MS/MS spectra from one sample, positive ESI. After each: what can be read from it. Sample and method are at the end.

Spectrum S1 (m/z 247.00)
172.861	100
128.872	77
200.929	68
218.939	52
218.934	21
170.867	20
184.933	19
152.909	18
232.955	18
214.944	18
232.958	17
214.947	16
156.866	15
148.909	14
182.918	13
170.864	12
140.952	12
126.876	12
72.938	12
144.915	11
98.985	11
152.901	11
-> Reads as inorganic or metal-containing ion. Elutes at 1396 s.

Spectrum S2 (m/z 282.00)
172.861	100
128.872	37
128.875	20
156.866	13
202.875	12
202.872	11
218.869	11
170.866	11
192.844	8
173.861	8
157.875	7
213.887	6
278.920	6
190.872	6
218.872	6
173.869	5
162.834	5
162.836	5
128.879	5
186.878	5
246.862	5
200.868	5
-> Reads as inorganic or metal-containing ion. Elutes at 1396 s.

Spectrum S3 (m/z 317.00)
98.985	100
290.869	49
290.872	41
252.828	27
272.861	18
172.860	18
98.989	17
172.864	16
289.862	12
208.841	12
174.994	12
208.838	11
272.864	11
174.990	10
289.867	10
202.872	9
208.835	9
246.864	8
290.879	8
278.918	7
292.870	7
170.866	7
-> Reads as inorganic or metal-containing ion. Elutes at 1397 s.

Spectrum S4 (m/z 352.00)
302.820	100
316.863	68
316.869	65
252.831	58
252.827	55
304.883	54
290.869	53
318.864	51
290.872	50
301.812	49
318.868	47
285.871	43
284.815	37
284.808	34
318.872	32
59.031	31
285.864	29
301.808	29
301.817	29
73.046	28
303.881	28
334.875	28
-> Reads as inorganic or metal-containing ion. Elutes at 1397 s.

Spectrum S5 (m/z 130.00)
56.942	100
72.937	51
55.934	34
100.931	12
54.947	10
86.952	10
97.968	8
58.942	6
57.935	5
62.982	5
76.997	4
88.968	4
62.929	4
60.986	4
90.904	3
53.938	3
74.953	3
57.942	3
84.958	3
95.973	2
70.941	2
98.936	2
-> Reads as inorganic or metal-containing ion. Elutes at 1397 s.

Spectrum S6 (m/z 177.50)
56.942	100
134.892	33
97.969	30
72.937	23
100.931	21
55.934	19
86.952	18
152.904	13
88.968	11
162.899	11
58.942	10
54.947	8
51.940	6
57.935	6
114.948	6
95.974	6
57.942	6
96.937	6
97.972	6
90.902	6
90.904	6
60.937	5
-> Reads as inorganic or metal-containing ion. Elutes at 1397 s.

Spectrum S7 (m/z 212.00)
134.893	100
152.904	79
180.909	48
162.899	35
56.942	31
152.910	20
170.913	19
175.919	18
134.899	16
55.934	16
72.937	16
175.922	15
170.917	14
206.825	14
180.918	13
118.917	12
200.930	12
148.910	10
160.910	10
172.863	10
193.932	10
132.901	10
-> Reads as inorganic or metal-containing ion. Elutes at 1397 s.

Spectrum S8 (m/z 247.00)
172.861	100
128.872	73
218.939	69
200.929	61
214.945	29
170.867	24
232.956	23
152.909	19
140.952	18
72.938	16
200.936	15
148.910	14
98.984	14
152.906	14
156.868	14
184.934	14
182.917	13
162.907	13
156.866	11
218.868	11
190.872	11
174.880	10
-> Reads as inorganic or metal-containing ion. Elutes at 1397 s.

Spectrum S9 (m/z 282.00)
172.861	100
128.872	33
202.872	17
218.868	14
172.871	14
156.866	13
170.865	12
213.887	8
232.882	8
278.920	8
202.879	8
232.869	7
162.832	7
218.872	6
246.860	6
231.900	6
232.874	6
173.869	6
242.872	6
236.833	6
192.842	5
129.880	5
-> Reads as inorganic or metal-containing ion. Elutes at 1397 s.

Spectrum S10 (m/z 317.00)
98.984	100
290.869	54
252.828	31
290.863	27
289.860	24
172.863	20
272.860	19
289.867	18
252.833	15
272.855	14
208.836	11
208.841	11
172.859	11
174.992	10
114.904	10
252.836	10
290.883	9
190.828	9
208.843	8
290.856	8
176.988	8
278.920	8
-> Reads as inorganic or metal-containing ion. Elutes at 1397 s.

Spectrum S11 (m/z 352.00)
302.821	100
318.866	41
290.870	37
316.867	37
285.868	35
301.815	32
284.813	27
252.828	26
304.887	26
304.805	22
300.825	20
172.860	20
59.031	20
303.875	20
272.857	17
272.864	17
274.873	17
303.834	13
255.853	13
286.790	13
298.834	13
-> Reads as inorganic or metal-containing ion. Elutes at 1397 s.

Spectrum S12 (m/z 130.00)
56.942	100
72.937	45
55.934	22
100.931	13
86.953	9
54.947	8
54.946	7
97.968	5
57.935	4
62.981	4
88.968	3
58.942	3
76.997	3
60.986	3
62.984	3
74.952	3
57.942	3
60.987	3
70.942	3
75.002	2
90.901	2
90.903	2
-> Reads as inorganic or metal-containing ion. Elutes at 1398 s.

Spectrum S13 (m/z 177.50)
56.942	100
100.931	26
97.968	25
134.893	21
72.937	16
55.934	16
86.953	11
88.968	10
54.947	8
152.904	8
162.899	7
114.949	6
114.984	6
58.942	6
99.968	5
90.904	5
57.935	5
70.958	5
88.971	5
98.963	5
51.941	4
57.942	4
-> Reads as inorganic or metal-containing ion. Elutes at 1398 s.

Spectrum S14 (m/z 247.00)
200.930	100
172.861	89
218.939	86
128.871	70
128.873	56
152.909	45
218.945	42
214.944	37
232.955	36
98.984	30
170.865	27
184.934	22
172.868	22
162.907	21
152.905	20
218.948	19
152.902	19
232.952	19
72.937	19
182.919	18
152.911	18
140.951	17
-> Reads as inorganic or metal-containing ion. Elutes at 1398 s.

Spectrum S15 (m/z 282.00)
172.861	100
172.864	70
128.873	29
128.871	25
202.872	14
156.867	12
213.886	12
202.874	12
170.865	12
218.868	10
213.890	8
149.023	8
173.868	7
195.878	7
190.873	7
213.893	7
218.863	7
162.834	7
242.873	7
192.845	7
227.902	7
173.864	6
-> Reads as inorganic or metal-containing ion. Elutes at 1398 s.

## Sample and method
This injection: run type: blank; method: in-house method, reversed-phase LC-HRMS
